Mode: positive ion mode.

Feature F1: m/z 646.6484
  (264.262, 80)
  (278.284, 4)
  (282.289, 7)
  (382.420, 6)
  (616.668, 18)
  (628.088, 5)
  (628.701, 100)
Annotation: The ion is C43H84NO2+. A better scan would help confirm this. Some main peaks are unassigned, so the spectrum may be mixed. Observed at 1544 s.

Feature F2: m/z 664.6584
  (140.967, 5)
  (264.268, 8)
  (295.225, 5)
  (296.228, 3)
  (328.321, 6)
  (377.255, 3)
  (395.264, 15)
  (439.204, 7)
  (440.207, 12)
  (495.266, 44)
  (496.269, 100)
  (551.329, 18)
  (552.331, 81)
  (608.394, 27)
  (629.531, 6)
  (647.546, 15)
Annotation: Tentative composition C43H86NO3+. Some main peaks are unassigned, so the spectrum may be mixed. Observed at 1539 s.

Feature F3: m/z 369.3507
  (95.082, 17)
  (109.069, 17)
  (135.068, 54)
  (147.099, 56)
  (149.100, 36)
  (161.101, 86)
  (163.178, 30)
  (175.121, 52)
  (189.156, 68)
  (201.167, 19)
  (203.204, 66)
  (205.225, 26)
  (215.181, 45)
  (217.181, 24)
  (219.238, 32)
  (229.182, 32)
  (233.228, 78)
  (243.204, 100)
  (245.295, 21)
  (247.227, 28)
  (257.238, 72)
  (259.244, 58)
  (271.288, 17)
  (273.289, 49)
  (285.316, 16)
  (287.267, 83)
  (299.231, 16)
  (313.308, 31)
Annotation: Tentative composition C27H45+. A better scan would help confirm this. Some main peaks are unassigned, so the spectrum may be mixed. Observed at 1525 s.

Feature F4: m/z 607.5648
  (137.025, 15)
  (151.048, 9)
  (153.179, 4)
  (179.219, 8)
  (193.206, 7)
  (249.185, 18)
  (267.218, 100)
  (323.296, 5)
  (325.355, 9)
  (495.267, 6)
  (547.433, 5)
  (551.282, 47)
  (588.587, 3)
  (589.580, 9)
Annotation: Tentative composition C39H75O4+. A better scan would help confirm this. Observed at 1511 s.

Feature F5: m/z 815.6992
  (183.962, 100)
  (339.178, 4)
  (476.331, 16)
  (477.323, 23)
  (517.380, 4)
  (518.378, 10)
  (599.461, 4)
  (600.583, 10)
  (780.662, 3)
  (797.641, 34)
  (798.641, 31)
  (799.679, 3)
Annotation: Tentative composition C47H96N2O6P+. Some main peaks are unassigned, so the spectrum may be mixed. Observed at 1536 s.

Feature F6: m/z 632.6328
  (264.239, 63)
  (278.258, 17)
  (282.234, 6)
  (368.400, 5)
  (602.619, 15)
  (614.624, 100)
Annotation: Tentatively the lipid Cer 42:1;O2 (C42H83NO3, [M+H-H2O]+). A better scan would help confirm this. (p = 0.57). Observed at 1512 s.
Fragment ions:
614.624 = C42H80NO+ (loss of H2O)

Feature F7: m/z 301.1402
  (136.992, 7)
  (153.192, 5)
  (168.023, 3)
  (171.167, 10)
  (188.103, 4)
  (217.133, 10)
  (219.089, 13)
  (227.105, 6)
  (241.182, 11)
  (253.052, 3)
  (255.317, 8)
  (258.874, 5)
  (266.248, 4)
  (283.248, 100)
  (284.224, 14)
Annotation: Tentative composition C16H22NaO4+. A better scan would help confirm this. Some main peaks are unassigned, so the spectrum may be mixed. Observed at 1523 s.

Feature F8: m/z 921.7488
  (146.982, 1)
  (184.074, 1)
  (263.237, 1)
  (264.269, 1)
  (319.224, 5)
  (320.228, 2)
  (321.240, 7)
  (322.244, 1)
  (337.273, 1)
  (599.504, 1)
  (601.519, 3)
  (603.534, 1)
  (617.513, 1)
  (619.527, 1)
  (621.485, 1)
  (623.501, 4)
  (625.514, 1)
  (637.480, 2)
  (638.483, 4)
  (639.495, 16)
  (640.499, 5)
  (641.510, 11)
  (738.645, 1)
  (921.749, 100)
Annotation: Tentative composition C57H102NaO7+. Observed at 1516 s.
Fragment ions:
921.749 = C57H102NaO7+ precursor
641.510 = C39H70NaO5+
637.480 = C39H66NaO5+
599.504 = C39H67O4+
337.273 = C21H37O3+
321.240 = C18H34NaO3+
319.224 = C18H32NaO3+

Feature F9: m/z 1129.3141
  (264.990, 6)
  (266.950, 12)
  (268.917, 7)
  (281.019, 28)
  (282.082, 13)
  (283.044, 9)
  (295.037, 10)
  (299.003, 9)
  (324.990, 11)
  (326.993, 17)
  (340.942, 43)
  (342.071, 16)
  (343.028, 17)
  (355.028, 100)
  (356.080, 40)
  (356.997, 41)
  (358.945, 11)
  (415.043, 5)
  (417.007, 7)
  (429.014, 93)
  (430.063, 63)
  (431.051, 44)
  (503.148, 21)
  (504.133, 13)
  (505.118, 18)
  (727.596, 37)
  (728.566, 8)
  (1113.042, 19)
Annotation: Likely siloxane background ion. A better scan would help confirm this. (p = 0.93). Observed at 1530 s.

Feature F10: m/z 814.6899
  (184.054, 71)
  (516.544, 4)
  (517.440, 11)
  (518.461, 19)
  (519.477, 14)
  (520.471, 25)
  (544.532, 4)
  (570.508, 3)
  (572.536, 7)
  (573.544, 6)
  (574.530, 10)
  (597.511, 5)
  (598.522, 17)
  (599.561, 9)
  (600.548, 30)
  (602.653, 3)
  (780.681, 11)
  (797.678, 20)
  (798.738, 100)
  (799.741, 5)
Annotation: Tentative composition C51H92NO6+. Observed at 1547 s.

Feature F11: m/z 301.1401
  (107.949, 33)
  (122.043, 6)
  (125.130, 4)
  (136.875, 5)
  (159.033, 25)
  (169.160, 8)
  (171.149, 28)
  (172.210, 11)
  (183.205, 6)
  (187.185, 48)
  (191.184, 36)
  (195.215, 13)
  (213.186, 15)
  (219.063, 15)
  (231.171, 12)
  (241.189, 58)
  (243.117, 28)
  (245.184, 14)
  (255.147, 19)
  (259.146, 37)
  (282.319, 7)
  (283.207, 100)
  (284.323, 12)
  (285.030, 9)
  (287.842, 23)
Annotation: Tentative composition C16H22NaO4+. A better scan would help confirm this. Some main peaks are unassigned, so the spectrum may be mixed. Observed at 1534 s.

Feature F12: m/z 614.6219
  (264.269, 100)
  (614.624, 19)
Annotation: Tentatively the lipid Cer 42:1;O2 (C42H83NO3, [M+H-2H2O]+). (p = 0.59). Observed at 1523 s.
Fragment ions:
614.624 = C42H80NO+ precursor
264.269 = C18H34N+

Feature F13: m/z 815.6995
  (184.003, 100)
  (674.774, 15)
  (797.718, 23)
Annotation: Tentative composition C47H96N2O6P+. Observed at 1511 s.

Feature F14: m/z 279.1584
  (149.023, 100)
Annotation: Likely formula C16H22O4 ([M+H]+, ion C16H23O4+). Likely class: Benzene and substituted derivatives. (p = 0.77). Observed at 1531 s.
Candidates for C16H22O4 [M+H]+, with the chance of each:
Dibutyl phthalate, CCCCOC(=O)c1ccccc1C(=O)OCCCC, p=0.27
Diisobutyl phthalate, CC(C)COC(=O)c1ccccc1C(=O)OCC(C)C, p=0.06
Octyl hydrogen phthalate, CCCCCCCCOC(=O)c1ccccc1C(=O)O, p=0.05
not listed, p=0.62
Fragment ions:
149.023 = C8H5O3+

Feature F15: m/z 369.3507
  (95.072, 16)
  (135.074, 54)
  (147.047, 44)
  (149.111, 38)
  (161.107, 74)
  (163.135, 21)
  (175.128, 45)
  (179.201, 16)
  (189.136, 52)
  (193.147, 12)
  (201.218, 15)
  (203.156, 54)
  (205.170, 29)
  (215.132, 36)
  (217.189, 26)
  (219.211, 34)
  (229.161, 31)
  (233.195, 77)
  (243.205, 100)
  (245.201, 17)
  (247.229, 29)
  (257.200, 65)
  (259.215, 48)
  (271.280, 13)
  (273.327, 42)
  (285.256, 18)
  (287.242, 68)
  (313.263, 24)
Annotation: Tentative composition C27H45+. A better scan would help confirm this. Some main peaks are unassigned, so the spectrum may be mixed. Observed at 1547 s.

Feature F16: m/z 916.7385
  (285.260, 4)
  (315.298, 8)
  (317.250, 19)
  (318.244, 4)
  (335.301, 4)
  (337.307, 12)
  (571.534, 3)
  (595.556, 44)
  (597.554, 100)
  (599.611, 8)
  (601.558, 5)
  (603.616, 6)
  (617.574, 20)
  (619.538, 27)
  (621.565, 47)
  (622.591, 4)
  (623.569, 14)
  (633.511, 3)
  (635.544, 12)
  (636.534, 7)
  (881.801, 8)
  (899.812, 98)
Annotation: Tentative composition C59H98NO6+. Observed at 1553 s.

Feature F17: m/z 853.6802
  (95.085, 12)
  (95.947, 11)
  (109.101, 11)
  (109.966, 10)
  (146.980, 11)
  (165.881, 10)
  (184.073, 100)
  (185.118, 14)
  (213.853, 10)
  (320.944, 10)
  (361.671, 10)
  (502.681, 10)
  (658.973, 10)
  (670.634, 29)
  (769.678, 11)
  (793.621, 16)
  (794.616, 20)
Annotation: Fragments with one fitting formula: 109.101 C8H13+, 95.085 C7H11+. Observed at 1544 s.

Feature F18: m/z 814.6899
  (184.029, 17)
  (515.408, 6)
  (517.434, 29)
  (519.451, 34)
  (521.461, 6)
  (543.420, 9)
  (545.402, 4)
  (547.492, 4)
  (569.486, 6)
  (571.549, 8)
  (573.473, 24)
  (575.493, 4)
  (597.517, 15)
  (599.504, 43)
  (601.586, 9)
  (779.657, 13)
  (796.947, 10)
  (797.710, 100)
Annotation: Tentative composition C51H92NO6+. Observed at 1548 s.

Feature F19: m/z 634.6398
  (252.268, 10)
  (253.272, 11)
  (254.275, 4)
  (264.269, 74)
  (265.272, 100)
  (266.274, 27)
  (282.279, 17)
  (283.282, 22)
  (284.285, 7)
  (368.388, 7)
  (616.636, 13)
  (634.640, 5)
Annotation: Tentative composition C42H82NO2+. The selected precursor is its M+2 isotope peak. Observed at 1518 s.

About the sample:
Species: Homo sapiens
Acquired on: LTQ Velos ETD
Study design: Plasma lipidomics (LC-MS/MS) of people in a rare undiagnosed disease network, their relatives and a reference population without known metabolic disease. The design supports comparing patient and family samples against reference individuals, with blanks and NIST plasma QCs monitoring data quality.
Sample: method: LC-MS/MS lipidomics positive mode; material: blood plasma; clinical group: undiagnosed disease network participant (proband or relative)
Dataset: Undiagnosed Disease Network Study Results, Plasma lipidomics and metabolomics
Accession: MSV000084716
